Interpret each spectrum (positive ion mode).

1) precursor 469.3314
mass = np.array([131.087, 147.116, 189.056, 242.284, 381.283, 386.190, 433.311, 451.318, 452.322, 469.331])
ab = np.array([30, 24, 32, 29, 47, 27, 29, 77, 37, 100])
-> Ion formula C30H45O4+; adduct and structure open. Much of the strong signal is not assigned to this ion. Retention 7.3 min.

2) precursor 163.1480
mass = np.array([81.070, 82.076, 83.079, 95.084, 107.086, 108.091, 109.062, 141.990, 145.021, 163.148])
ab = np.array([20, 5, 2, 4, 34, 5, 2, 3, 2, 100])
label = ["C6H9+ (C6H10 lost)", "", "", "C7H11+ (C5H8 lost)", "C8H11+ (C4H8 lost)", "", "", "", "", "C12H19+ (precursor)"]
-> Ion formula C12H19+; adduct and structure open. A better scan would help confirm this. Retention 7.4 min.

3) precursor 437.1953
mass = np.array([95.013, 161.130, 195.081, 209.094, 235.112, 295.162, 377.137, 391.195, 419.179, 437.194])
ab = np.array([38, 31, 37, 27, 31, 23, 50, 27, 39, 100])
label = ["C5H3O2+", "", "C14H11O+", "", "C17H15O+", "", "C21H22NaO5+ (C3H8O lost)", "", "C24H28NaO5+ (H2O lost)", "C24H30NaO6+ (precursor)"]
-> Tentative composition C24H30NaO6+. This ion alone may not settle the call. Retention 7.5 min.

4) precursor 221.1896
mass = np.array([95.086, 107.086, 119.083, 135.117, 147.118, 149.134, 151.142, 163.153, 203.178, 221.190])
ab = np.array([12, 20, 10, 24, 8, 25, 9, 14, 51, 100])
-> Ion formula C15H25O+; adduct and structure open. Retention 7.5 min.

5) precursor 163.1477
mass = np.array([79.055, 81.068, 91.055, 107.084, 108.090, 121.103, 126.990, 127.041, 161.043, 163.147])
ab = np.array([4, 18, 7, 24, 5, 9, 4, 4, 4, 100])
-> Tentative composition C12H19+. Retention 7.5 min.

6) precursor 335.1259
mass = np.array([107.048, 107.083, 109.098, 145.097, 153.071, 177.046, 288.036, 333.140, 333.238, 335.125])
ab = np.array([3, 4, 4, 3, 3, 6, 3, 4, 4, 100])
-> Ion formula C19H20NaO4+; adduct and structure open. This ion alone may not settle the call. Retention 7.5 min.

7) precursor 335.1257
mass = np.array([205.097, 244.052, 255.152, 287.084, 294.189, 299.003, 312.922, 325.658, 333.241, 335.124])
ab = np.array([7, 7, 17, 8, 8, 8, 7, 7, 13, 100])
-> Tentative composition C19H20NaO4+. This ion alone may not settle the call. Retention 7.5 min.

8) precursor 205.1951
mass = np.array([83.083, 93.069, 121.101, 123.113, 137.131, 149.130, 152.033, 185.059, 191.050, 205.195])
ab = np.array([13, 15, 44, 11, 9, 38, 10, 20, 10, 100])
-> Ion formula C15H25+; adduct and structure open. Retention 7.6 min.

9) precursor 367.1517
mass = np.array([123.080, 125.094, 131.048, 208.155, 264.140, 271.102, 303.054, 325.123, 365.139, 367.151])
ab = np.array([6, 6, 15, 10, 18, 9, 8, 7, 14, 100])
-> Tentative composition C20H24NaO5+. A better scan would help confirm this. Retention 7.2 min.

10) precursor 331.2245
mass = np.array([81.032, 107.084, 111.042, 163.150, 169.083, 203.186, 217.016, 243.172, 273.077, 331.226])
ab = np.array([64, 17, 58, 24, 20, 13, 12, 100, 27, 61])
label = ["C3H6NaO+", "", "C4H8NaO2+", "", "C7H14NaO3+", "", "", "", "", "C19H32NaO3+ (precursor)"]
-> Tentative composition C19H32NaO3+. Likely class: Prenol lipids. Retention 7.4 min.
Ranked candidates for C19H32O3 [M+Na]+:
- CC1=CC2C(CC1OC(=O)C(C)C)C(C)CCC2C(C)(C)O 0.22
- other 0.78

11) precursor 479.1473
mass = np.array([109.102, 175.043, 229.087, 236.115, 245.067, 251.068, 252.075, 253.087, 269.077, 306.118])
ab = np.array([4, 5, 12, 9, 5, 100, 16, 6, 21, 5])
label = ["", "", "C14H13O3+", "", "", "", "", "C16H13O3+", "C14H14NaO4+", ""]
-> Ion formula C28H24NaO6+; adduct and structure open. A better scan would help confirm this. Retention 7.1 min.

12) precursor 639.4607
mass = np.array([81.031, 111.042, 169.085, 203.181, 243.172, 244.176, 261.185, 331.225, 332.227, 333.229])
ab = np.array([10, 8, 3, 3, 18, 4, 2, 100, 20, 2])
label = ["C3H6NaO+", "C4H8NaO2+", "", "", "", "", "", "", "", ""]
-> Tentative composition C38H64NaO6+. Retention 7.4 min.

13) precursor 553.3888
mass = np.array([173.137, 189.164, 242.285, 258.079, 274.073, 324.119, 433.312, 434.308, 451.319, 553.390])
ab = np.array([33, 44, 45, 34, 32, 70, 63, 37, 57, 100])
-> Tentative composition C35H53O5+. Much of the strong signal is not assigned to this ion. Retention 7.4 min.

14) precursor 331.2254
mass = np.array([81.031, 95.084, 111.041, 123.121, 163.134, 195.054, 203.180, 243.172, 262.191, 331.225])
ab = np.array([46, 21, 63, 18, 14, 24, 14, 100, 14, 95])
label = ["C3H6NaO+", "", "C4H8NaO2+", "", "C8H19O3+", "", "C15H23+", "", "", "C19H32NaO3+ (precursor)"]
-> Tentative composition C19H32NaO3+. Likely class: Prenol lipids. A better scan would help confirm this. Retention 7.4 min.
Ranked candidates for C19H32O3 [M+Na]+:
- CC1=CC2C(CC1OC(=O)C(C)C)C(C)CCC2C(C)(C)O 0.14
- other 0.86

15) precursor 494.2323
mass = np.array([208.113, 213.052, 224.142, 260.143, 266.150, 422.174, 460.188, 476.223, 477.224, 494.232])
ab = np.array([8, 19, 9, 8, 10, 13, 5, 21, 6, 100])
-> Neutral losses: H2O to 476.223. Formula candidates: C24H36N3O6S+ (score 0.21, explains 96%). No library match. Retention 7.3 min.

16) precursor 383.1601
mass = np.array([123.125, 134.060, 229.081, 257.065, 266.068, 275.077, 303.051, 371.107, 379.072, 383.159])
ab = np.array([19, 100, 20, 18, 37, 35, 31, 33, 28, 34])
label = ["", "C8H8NO+", "C9H13N2O5+", "", "", "", "", "", "", "C21H23N2O5+ (precursor)"]
-> C21H23N2O5+; most likely C21H22N2O5 as [M+H]+. No structure assigned. A better scan would help confirm this. Retention 7.2 min.

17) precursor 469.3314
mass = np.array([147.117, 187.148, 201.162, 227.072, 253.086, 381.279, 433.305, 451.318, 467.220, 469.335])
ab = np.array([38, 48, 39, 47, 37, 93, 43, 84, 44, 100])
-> Neutral losses: H2O to 451.318. Small ions: 147.117 C11H15+. Formula candidates: C22H49N2O6S+ (score 0.34, explains 82%). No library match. Retention 7.2 min.

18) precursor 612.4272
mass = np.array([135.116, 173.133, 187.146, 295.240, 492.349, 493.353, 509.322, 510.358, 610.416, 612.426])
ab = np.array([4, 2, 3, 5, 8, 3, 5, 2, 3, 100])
label = ["C10H15+", "C13H17+", "", "C22H31+", "C32H46NO3+", "", "C32H45O5+", "C32H48NO4+", "", "C37H58NO6+ (precursor)"]
-> Tentative composition C37H58NO6+. A better scan would help confirm this. Retention 7.2 min.

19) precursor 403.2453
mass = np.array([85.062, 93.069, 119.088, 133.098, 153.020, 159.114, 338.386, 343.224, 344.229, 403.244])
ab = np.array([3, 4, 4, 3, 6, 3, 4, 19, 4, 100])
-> Tentative composition C22H36NaO5+. Retention 7.6 min.

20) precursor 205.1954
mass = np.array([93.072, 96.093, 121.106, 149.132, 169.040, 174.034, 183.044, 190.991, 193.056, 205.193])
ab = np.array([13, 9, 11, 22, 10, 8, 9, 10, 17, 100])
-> Tentative composition C15H25+. Retention 7.2 min.

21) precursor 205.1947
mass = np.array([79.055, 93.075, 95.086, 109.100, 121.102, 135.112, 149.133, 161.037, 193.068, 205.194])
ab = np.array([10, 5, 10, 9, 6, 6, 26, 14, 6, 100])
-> Ion formula C15H25+; adduct and structure open. Retention 7.2 min.

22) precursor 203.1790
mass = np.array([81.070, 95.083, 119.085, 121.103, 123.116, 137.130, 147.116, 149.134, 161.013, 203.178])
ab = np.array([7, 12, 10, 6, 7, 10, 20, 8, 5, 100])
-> Ion formula C15H23+; adduct and structure open. Retention 7.5 min.

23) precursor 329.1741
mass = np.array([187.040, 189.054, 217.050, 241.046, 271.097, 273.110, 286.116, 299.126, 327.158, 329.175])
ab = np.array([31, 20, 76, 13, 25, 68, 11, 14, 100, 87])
label = ["C11H7O3+", "C11H9O3+", "C12H9O4+", "", "C16H15O4+ (C4H10 lost)", "C16H17O4+ (C4H8 lost)", "", "C18H19O4+ (C2H6 lost)", "", "C20H25O4+ (precursor)"]
-> C20H25O4+; most likely C20H24O4 as [M+H]+. No structure assigned. Retention 7.6 min.

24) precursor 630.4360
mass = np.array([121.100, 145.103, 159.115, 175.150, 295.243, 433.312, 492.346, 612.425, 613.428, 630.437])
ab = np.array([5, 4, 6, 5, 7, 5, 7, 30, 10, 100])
label = ["C9H13+", "", "", "", "C22H31+", "C23H45O7+", "", "C37H58NO6+ (H2O lost)", "", "C37H60NO7+ (precursor)"]
-> Tentative composition C37H60NO7+. This ion alone may not settle the call. Retention 7.3 min.

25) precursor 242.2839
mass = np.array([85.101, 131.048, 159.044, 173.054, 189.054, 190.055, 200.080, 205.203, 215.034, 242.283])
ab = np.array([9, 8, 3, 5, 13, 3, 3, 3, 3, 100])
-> Tentative composition C16H36N+. Retention 7.3 min.

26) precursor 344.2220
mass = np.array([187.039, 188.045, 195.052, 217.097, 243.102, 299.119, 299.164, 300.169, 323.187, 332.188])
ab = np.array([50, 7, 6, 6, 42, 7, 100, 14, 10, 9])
label = ["C11H7O3+", "", "", "", "C15H15O3+", "", "C19H23O3+ (C2H7N lost)", "", "", ""]
-> Tentative composition C21H30NO3+. Retention 7.3 min.

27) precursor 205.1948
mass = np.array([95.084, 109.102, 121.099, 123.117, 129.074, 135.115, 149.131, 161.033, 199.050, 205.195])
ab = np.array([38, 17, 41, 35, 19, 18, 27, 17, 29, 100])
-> Ion formula C15H25+; adduct and structure open. Much of the strong signal is not assigned to this ion. Retention 7.6 min.

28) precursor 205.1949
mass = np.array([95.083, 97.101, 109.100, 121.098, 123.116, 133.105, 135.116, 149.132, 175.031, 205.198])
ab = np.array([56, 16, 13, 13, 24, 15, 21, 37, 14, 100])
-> Neutral losses: C4H8 to 149.132. Small ions: 97.101 C7H13+. Formula: undetermined. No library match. Retention 7.1 min.

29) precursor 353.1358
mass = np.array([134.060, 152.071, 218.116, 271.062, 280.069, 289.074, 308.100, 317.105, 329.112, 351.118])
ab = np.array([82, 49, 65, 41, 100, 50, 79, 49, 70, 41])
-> Tentative composition C21H21O5+. A better scan would help confirm this. Much of the strong signal is not assigned to this ion. Retention 7.1 min.

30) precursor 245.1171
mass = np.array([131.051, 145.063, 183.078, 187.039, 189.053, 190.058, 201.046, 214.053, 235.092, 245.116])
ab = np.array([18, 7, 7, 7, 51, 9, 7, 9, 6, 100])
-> [M+H]+ of C15H16O3; a weak lead is Osthole, COc1ccc2ccc(=O)oc2c1CC=C(C)C or something close to it. Retention 7.0 min.

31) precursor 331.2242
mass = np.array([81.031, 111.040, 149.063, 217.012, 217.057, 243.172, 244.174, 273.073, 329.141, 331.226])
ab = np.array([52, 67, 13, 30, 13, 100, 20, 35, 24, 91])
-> Tentative composition C19H32NaO3+. A better scan would help confirm this. Retention 7.4 min.

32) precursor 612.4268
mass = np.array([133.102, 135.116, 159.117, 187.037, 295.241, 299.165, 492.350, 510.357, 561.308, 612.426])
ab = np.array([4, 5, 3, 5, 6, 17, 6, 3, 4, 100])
label = ["C10H13+", "C10H15+", "C12H15+", "C11H7O3+", "C22H31+", "C19H23O3+", "C32H46NO3+", "C32H48NO4+", "", "C37H58NO6+ (precursor)"]
-> Tentative composition C37H58NO6+. A better scan would help confirm this. Retention 7.3 min.

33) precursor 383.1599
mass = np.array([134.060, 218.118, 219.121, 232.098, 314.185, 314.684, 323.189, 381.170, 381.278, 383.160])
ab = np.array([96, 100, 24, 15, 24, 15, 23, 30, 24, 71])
label = ["C8H8NO+", "C13H16NO2+", "", "C13H14NO3+", "", "", "", "", "", "C21H23N2O5+ (precursor)"]
-> C21H23N2O5+; most likely C21H22N2O5 as [M+H]+. No structure assigned. A better scan would help confirm this. Retention 7.3 min.

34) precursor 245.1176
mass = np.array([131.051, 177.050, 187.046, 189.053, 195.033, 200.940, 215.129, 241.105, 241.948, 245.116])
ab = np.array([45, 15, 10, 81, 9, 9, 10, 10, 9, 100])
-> [M+H]+ of C15H16O3; a weak lead is Osthole, COc1ccc2ccc(=O)oc2c1CC=C(C)C or something close to it. Retention 7.6 min.

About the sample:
Source: Citrus sinensis
Mass spectrometer: maXis 4G
Preparation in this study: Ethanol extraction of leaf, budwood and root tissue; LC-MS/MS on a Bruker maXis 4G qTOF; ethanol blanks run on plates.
This injection: strain: Hamlin scion; material: Roots; genotype: rootstock Swingle; extract: ethanol; setting: orchard grove; health: Sick; disease rating: 5
Dataset: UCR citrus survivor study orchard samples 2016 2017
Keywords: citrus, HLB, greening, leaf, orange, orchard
